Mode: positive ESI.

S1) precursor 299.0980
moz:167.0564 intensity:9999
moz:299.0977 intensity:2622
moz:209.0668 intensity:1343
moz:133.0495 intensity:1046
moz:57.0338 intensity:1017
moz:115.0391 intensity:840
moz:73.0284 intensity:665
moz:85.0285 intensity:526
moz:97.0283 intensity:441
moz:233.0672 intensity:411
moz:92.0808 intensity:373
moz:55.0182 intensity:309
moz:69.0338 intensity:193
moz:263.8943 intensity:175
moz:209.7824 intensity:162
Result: Best ion formula, uncertain: C11H15N4O6+. Observed at 7.4 min.
Chance of each structure: 7-Methylxanthosine, C[n+]1cn(C2OC(CO)C(O)C2O)c2[nH]c(=O)[nH]c(=O)c21 as [M]+ (11%) | Cn1c(=O)[nH]c(=O)c2ncn(C3OC(CO)C(O)C3O)c21 as [M+H]+ (4%) | COc1nc(=O)[nH]c2c1ncn2C1OC(CO)C(O)C1O as [M+H]+ (3%) | not listed (82%)
Annotated peaks: m/z 57.0338 C3H5O+ | m/z 73.0284 C3H5O2+ | m/z 85.0285 C4H5O2+ | m/z 97.0283 C5H5O2+ | m/z 115.0391 C5H7O3+ | m/z 133.0495 C5H9O4+ | m/z 167.0564 C6H7N4O2+ | m/z 209.0668 C8H9N4O3+ (C3H6O3 lost) | m/z 233.0672 C10H9N4O3+ (CH6O3 lost) | m/z 299.0977 precursor

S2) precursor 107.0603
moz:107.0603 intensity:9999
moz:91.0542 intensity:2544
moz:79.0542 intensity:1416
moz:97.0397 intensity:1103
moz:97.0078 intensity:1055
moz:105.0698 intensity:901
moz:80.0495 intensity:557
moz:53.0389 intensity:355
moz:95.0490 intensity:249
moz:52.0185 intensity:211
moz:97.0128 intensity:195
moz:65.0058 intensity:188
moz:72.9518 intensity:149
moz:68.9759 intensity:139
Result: Best ion formula, uncertain: C6H7N2+. Observed at 7.5 min.

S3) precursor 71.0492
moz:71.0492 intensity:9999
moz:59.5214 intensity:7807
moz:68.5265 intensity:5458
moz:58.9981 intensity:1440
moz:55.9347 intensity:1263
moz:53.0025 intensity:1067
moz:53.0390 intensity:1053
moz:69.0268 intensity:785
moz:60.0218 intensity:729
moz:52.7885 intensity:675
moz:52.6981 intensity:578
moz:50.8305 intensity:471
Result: The ion is C4H7O+. May be an in-source fragment. Observed at 7.5 min.

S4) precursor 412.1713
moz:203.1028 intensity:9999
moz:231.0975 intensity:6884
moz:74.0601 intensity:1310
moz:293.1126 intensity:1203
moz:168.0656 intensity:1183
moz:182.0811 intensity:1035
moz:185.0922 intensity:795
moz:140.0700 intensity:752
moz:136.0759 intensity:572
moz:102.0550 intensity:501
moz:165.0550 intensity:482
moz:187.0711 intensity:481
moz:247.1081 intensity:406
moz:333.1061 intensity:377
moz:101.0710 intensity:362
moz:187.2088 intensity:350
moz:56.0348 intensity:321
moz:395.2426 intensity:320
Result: [M+H]+ of C18H25N3O8; a weak lead is Thr-Glu-Tyr, CC(O)C(N)C(=O)NC(CCC(=O)O)C(=O)NC(Cc1ccc(O)cc1)C(=O)O or something close to it. Observed at 7.6 min.
Chance of each structure for C18H25N3O8 [M+H]+: Thr-Glu-Tyr, CC(O)C(N)C(=O)NC(CCC(=O)O)C(=O)NC(Cc1ccc(O)cc1)C(=O)O (25%) | not listed (75%)
Annotated peaks: m/z 74.0601 C3H8NO+ | m/z 102.0550 C4H8NO2+ | m/z 136.0759 C8H10NO+ | m/z 140.0700 C7H10NO2+ | m/z 165.0550 C9H9O3+ | m/z 168.0656 C8H10NO3+ | m/z 182.0811 C9H12NO3+ | m/z 185.0922 C8H13N2O3+ | m/z 187.0711 C7H11N2O4+ | m/z 203.1028 C8H15N2O4+ | m/z 231.0975 C9H15N2O5+ | m/z 247.1081 C13H15N2O3+ | m/z 293.1126 C14H17N2O5+

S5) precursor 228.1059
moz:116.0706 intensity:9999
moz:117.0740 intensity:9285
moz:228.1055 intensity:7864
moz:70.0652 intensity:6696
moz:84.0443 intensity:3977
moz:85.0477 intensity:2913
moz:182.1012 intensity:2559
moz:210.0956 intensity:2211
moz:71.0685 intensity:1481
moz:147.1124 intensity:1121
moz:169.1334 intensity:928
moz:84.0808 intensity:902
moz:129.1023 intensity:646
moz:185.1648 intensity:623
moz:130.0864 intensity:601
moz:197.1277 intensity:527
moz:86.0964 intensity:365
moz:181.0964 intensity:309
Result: [M+H]+ of C10H14N2O4; a weak lead is PyroGlu-Pro, O=C1CCC(C(=O)N2CCCC2C(=O)O)N1 or something close to it. The selected precursor is its M+1 isotope peak. Observed at 7.6 min.

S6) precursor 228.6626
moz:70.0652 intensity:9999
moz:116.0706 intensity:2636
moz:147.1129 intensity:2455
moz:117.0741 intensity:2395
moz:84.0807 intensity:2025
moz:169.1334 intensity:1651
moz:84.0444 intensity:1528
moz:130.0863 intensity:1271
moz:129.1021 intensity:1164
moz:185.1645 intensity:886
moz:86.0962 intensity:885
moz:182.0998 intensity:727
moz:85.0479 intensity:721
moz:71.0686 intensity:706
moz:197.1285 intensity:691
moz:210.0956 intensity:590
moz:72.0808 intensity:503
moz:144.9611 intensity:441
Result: Unknown. Observed at 7.6 min.

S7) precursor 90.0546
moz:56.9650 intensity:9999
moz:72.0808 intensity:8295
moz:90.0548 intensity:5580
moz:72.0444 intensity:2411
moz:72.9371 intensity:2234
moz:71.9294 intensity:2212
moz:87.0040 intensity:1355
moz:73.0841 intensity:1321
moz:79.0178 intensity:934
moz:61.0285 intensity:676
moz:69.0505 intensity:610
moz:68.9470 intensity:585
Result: Likely formula C3H7NO2 ([M+H]+, ion C3H8NO2+). Some main peaks are unassigned, so the spectrum may be mixed. Observed at 7.7 min.

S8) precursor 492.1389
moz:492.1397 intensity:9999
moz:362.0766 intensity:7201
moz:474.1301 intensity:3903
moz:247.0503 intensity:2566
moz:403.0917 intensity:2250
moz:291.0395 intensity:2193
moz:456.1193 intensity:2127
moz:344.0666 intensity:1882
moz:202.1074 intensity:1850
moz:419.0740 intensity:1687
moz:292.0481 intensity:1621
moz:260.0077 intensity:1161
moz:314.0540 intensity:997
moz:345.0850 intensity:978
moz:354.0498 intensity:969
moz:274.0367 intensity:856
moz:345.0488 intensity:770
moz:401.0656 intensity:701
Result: Losses from the precursor: 2 H2O to 456.1193. Candidate ion formulas, none certain: C25H22N3O8+ (score 0.33, explains 92%). Observed at 7.7 min.

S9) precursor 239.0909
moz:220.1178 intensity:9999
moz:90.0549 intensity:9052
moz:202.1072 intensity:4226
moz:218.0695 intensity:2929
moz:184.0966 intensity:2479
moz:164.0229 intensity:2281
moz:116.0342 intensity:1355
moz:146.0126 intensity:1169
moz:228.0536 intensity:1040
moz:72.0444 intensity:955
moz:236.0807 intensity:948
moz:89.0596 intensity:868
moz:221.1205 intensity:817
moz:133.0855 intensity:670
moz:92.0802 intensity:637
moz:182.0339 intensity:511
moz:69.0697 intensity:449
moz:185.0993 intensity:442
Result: Best ion formula, uncertain: C12H15O5+. Another ion of the same compound would help confirm this. Some main peaks are unassigned, so the spectrum may be mixed. Observed at 7.7 min.

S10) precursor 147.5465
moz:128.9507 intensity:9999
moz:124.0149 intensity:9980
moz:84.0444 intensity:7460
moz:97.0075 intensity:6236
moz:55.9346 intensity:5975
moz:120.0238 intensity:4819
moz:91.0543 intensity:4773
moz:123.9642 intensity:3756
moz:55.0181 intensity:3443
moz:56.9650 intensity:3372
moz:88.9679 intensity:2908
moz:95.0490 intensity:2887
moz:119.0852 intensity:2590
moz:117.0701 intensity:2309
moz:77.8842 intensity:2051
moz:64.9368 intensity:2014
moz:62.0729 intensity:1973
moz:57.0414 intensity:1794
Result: No annotation. Observed at 7.7 min.

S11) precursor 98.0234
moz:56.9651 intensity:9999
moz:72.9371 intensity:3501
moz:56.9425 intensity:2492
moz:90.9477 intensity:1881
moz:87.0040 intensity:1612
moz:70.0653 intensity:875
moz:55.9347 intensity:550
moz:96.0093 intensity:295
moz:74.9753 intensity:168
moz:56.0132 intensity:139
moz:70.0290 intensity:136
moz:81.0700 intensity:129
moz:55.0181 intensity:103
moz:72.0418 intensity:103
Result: Best ion formula, uncertain: C4H4NO2+. May be an in-source fragment. Some main peaks are unassigned, so the spectrum may be mixed. Observed at 7.7 min.

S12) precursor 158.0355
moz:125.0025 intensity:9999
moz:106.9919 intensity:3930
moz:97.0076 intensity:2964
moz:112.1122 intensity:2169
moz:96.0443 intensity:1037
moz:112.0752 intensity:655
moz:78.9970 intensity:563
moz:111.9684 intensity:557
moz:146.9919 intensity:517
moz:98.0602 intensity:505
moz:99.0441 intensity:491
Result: Fragments with one fitting formula: 98.0602 C5H8NO+, 96.0443 C5H6NO+. Observed at 7.7 min.

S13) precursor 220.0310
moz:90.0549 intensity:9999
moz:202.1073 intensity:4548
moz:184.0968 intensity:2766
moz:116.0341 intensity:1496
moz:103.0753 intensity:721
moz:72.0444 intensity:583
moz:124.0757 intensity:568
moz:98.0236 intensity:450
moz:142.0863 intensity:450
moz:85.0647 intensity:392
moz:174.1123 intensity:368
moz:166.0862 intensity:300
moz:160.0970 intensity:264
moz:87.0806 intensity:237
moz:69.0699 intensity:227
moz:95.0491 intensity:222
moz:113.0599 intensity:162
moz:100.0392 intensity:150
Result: Fragments with one fitting formula: 116.0341 C4H6NO3+, 72.0444 C3H6NO+. Observed at 7.7 min.

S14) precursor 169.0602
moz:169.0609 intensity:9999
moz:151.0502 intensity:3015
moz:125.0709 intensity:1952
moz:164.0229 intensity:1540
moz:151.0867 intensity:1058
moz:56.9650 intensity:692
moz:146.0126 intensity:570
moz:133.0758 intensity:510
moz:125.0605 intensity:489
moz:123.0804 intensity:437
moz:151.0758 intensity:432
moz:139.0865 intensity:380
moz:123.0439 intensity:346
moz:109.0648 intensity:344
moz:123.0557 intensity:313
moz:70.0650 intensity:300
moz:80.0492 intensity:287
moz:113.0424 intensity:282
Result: Likely formula C7H8N2O3 ([M+H]+, ion C7H9N2O3+). Observed at 7.7 min.

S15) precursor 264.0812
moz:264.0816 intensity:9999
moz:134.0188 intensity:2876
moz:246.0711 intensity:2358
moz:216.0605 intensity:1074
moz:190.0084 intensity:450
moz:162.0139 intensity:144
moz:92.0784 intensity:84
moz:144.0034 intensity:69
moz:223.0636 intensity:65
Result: Losses from the precursor: H2O to 246.0711. Candidate ion formulas, none certain: C10H19NO3PS+ (score 0.16, explains 91%). Observed at 7.7 min.

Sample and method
Species: Homo sapiens
Run details: material: breast milk; method: LC-MS/MS positive, data-dependent MS2 setting IE1
Title: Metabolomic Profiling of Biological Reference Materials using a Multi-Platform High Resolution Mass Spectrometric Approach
Tags: Metabolomics, Biofluid
